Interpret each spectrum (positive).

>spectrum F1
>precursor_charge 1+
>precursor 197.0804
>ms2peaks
84.9598;120
87.0442;125 <C4H7O2+>
91.0542;112 <C7H7+>
109.0649;103 <C7H9O+ loss of C3H4O3>
110.0601;192
119.0491;206 <C8H7O+ loss of C2H6O3>
133.0284;315 <C8H5O2+ loss of C2H8O2>
137.0597;999
138.0632;95
147.0440;373 <C9H7O2+ loss of CH6O2>
165.0546;159 <C9H9O3+ loss of CH4O>
174.9918;183
193.0019;161
197.0780;153
Interpretation: Tentative composition C10H13O4+. Observed at 0.4 min.

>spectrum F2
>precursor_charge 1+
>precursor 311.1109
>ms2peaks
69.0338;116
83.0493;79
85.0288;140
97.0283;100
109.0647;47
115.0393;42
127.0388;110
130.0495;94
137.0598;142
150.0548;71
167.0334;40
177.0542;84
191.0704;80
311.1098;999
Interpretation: Small ions: 130.0495 C5H8NO3+, 115.0393 C5H7O3+, 85.0288 C4H5O2+, 83.0493 C5H7O+, 69.0338 C4H5O+. Formula: undetermined. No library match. Observed at 0.4 min.

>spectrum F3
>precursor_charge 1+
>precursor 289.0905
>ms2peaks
69.0339;33 <C4H5O+>
85.0286;36 <C4H5O2+>
97.0286;59 <C5H5O2+>
98.0600;31 <C5H8NO+>
127.0383;71 <C6H7O3+>
137.0600;75
147.0442;58 <C9H7O2+>
167.0698;28 <C9H11O3+>
168.0374;30 <C4H7N3NaO3+>
208.0490;54
257.0631;157 <C10H10N4NaO3+ loss of CH4O>
261.0290;75
271.0792;30 <C11H12N4NaO3+ loss of H2O>
289.0895;999 <precursor>
Interpretation: Tentative composition C11H14N4NaO4+. Observed at 0.4 min.

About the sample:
Organism or sample type: Mus musculus
MS platform: Q Exactive
Study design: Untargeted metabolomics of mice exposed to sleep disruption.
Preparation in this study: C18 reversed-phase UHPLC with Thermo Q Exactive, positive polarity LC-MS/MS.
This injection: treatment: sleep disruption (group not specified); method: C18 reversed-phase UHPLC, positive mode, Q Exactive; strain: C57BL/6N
Data set: ONR MouseStudy
Repository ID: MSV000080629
